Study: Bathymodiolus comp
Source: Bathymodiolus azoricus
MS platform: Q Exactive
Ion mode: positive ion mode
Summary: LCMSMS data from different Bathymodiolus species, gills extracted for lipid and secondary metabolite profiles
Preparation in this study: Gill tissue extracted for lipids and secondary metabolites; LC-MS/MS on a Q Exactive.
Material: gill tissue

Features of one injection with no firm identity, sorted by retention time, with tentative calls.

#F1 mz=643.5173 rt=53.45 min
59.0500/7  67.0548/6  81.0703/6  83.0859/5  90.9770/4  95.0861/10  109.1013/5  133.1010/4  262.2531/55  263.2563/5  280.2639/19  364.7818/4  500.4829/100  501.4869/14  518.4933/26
Tentatively CCCCCCCCCC=CCCC=CC(O)C(COP(=O)(O)CCN)NC(=O)CCCCCCCCCCCCCCC or a related isomer (C36H71N2O5P, [M+H]+).
Peak assignments: 59.0500: C3H7O+; 67.0548: C5H7+; 81.0703: C6H9+; 83.0859: C6H11+; 95.0861: C7H11+; 109.1013: C8H13+; 262.2531: C18H32N+; 280.2639: C18H34NO+; 500.4829: C34H62NO+; 518.4933: C34H64NO2+
Candidates for C36H71N2O5P [M+H]+, with the chance of each: CCCCCCCCCC=CCCC=CC(O)C(COP(=O)(O)CCN)NC(=O)CCCCCCCCCCCCCCC: 0.38; other: 0.62

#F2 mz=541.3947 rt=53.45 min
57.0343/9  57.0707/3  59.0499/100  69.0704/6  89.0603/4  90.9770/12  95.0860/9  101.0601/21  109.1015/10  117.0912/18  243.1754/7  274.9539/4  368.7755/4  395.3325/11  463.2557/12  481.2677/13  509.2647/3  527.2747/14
[M+H]+ of C27H56O10; best candidate, uncertain: PPG (9), CC(O)COC(C)COC(C)COC(C)COC(C)COC(C)COC(C)COC(C)COC(C)CO.
Peak assignments: 57.0343: C3H5O+; 59.0499: C3H7O+; 69.0704: C5H9+; 95.0860: C7H11+; 101.0601: C5H9O2+; 109.1015: C8H13+; 117.0912: C6H13O2+; 243.1754: C17H23O+
Candidates for C27H56O10 [M+H]+, with the chance of each: PPG (9), CC(O)COC(C)COC(C)COC(C)COC(C)COC(C)COC(C)COC(C)COC(C)CO: 0.59; other: 0.41

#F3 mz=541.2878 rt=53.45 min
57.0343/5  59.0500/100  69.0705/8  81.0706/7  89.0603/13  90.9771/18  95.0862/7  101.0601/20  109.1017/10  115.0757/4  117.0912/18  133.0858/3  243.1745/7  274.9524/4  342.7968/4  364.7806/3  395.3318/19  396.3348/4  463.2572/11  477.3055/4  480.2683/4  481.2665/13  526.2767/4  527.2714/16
By mass alone: 117.0912 C6H13O2+, 109.1017 C8H13+, 101.0601 C5H9O2+, 95.0862 C7H11+, 89.0603 C4H9O2+, 81.0706 C6H9+, 69.0705 C5H9+.

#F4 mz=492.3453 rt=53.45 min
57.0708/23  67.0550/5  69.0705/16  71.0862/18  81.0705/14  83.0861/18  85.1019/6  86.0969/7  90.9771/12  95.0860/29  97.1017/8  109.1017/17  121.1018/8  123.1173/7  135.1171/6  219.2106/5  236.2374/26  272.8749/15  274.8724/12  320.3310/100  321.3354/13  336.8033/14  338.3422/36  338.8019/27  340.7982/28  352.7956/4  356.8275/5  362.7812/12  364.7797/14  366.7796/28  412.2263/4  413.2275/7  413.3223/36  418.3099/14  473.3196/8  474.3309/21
Likely the lipid LPE O-20:2 (C25H50NO6P, [M+H]+).
Peak assignments: 57.0708: C4H9+; 67.0550: C5H7+; 69.0705: C5H9+; 71.0862: C5H11+; 81.0705: C6H9+; 83.0861: C6H11+; 85.1019: C6H13+; 86.0969: C5H12N+; 95.0860: C7H11+; 97.1017: C7H13+; 109.1017: C8H13+; 121.1018: C9H13+; 123.1173: C9H15+; 135.1171: C10H15+; 219.2106: C16H27+; 236.2374: C16H30N+; 320.3310: C22H42N+; 338.3422: C22H44NO+; 418.3099: C22H45NO4P+

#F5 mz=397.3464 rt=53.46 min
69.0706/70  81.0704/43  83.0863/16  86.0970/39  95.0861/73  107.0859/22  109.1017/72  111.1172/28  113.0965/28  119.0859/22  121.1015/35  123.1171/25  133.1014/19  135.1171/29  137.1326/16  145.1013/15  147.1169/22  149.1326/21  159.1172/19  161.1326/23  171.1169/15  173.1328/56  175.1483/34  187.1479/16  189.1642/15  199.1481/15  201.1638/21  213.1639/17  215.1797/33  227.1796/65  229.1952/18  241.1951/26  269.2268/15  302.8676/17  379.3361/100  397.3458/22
Neutral losses: H2O to 379.3361. By mass alone: 173.1328 C13H17+, 171.1169 C13H15+, 161.1326 C12H17+, 159.1172 C12H15+, 149.1326 C11H17+, 147.1169 C11H15+, 145.1013 C11H13+, 137.1326 C10H17+, 135.1171 C10H15+, 133.1014 C10H13+, 123.1171 C9H15+, 121.1015 C9H13+, 119.0859 C9H11+, 113.0965 C7H13O+, 111.1172 C8H15+, 109.1017 C8H13+, 107.0859 C8H11+, 95.0861 C7H11+, 86.0970 C5H12N+, 83.0863 C6H11+, 81.0704 C6H9+, 69.0706 C5H9+. Commonly read as 86.0970 (leucine or isoleucine immonium), though other structures fit.

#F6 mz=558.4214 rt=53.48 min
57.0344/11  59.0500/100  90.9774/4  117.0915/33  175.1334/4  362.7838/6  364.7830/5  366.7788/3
[M+NH4]+ of C27H56O10; best candidate, uncertain: PPG (9), CC(O)COC(C)COC(C)COC(C)COC(C)COC(C)COC(C)COC(C)COC(C)CO.
Peak assignments: 57.0344: C3H5O+; 59.0500: C3H7O+; 117.0915: C6H13O2+
Candidates for C27H56O10 [M+NH4]+, with the chance of each: PPG (9), CC(O)COC(C)COC(C)COC(C)COC(C)COC(C)COC(C)COC(C)COC(C)CO: 0.58; other: 0.42

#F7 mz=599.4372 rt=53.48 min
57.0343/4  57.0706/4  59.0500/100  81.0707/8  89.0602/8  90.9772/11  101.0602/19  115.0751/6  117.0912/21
Tentatively CC(O)COC(C)COC(C)COC(C)COC(C)COCC(C)OCC(C)OCC(C)OCC(C)OCC(C)O or a related isomer (C30H62O11, [M+H]+).
Peak assignments: 57.0343: C3H5O+; 59.0500: C3H7O+; 81.0707: C6H9+; 89.0602: C4H9O2+; 101.0602: C5H9O2+; 115.0751: C6H11O2+; 117.0912: C6H13O2+
Candidates for C30H62O11 [M+H]+, with the chance of each: PPG (10), CC(O)COC(C)COC(C)COC(C)COC(C)COC(C)COC(C)COC(C)COC(C)COC(C)CO: 0.30; CC(O)COC(C)COC(C)COC(C)COC(C)COCC(C)OCC(C)OCC(C)OCC(C)OCC(C)O: 0.13; other: 0.57

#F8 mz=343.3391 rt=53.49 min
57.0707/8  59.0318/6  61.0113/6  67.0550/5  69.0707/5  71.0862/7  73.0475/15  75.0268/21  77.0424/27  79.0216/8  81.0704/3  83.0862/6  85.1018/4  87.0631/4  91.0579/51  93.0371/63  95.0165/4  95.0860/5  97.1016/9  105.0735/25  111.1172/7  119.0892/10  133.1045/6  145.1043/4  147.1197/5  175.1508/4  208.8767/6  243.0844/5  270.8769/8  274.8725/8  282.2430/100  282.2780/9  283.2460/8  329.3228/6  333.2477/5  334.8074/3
By mass alone: 111.1172 C8H15+, 97.1016 C7H13+, 83.0862 C6H11+, 71.0862 C5H11+.

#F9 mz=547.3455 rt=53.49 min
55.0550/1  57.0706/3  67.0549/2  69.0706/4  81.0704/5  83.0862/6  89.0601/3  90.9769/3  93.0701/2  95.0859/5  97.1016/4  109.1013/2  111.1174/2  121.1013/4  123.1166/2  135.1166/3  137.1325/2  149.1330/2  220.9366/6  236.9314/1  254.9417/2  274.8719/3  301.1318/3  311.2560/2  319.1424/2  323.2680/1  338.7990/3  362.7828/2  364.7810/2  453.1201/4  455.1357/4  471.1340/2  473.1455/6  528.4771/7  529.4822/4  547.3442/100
By mass alone: 149.1330 C11H17+, 137.1325 C10H17+, 123.1166 C9H15+, 121.1013 C9H13+, 111.1174 C8H15+, 109.1013 C8H13+, 97.1016 C7H13+, 95.0859 C7H11+, 93.0701 C7H9+, 89.0601 C4H9O2+, 83.0862 C6H11+, 81.0704 C6H9+, 69.0706 C5H9+, 67.0549 C5H7+, 57.0706 C4H9+. Commonly read as 89.0601 (polyethylene glycol unit), though other structures fit.

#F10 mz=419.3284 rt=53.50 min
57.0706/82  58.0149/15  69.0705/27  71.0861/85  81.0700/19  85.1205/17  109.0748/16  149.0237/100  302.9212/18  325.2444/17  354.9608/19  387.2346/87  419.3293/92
Composition C28H44NaO+; not identified further. Another ion of the same compound would help confirm this.

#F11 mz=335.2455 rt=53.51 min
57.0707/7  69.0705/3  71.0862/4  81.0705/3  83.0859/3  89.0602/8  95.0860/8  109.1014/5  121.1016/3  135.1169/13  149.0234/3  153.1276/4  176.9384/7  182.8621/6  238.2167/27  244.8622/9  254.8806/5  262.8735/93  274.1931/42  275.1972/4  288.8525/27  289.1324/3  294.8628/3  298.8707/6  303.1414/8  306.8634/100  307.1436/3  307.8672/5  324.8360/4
By mass alone: 135.1169 C10H15+, 95.0860 C7H11+, 89.0602 C4H9O2+.

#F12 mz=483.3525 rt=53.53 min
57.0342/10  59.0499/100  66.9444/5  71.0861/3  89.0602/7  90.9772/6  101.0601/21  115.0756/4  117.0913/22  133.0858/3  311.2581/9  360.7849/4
Likely PPG (8), CC(O)COC(C)COC(C)COC(C)COC(C)COC(C)COC(C)COC(C)CO or a close isomer (C24H50O9, [M+H]+). Likely class: Organooxygen compounds.
Peak assignments: 57.0342: C3H5O+; 59.0499: C3H7O+; 89.0602: C4H9O2+; 101.0601: C5H9O2+; 117.0913: C6H13O2+
Candidates for C24H50O9 [M+H]+, with the chance of each: PPG (8), CC(O)COC(C)COC(C)COC(C)COC(C)COC(C)COC(C)COC(C)CO: 0.21; CC(O)COC(C)COC(C)COC(C)COCC(C)OCC(C)OCC(C)OCC(C)O: 0.13; other: 0.66

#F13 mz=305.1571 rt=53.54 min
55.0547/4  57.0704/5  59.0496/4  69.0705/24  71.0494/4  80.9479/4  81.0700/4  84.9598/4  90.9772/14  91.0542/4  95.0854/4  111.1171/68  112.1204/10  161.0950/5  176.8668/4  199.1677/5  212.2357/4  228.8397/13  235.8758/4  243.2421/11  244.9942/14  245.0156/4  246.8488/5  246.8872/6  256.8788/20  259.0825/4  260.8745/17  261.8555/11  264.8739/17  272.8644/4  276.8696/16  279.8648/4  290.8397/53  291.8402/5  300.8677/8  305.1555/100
By mass alone: 111.1171 C8H15+, 95.0854 C7H11+, 91.0542 C7H7+, 81.0700 C6H9+, 71.0494 C4H7O+, 69.0705 C5H9+, 59.0496 C3H7O+, 57.0704 C4H9+, 55.0547 C4H7+.

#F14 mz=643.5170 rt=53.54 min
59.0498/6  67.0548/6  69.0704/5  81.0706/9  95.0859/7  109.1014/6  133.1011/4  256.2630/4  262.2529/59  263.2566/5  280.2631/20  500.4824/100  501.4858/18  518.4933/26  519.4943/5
Tentatively CCCCCCCCCC=CCCC=CC(O)C(COP(=O)(O)CCN)NC(=O)CCCCCCCCCCCCCCC or a related isomer (C36H71N2O5P, [M+H]+). Likely class: Sphingolipids.
Peak assignments: 59.0498: C3H7O+; 67.0548: C5H7+; 69.0704: C5H9+; 81.0706: C6H9+; 95.0859: C7H11+; 109.1014: C8H13+; 262.2529: C18H32N+; 500.4824: C34H62NO+; 518.4933: C34H64NO2+
Candidates for C36H71N2O5P [M+H]+, with the chance of each: CCCCCCCCCC=CCCC=CC(O)C(COP(=O)(O)CCN)NC(=O)CCCCCCCCCCCCCCC: 0.38; other: 0.62

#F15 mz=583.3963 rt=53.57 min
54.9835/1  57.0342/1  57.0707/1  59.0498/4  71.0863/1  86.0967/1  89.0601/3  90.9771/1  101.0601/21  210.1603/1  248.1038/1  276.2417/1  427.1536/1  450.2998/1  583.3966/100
By mass alone: 101.0601 C5H9O2+, 89.0601 C4H9O2+, 86.0967 C5H12N+, 59.0498 C3H7O+.

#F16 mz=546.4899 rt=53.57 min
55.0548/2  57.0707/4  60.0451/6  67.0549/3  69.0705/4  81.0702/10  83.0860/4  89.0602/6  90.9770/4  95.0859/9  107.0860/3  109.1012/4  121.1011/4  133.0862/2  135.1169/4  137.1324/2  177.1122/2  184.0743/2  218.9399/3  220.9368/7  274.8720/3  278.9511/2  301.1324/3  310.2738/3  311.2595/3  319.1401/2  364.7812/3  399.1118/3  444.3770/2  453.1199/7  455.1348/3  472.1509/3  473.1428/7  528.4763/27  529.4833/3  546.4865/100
By mass alone: 137.1324 C10H17+, 135.1169 C10H15+, 133.0862 C6H13O3+, 121.1011 C9H13+, 109.1012 C8H13+, 107.0860 C8H11+, 95.0859 C7H11+, 89.0602 C4H9O2+, 83.0860 C6H11+, 81.0702 C6H9+, 69.0705 C5H9+, 67.0549 C5H7+, 60.0451 C2H6NO+, 55.0548 C4H7+. Commonly read as 89.0602 (polyethylene glycol unit), though other structures fit.
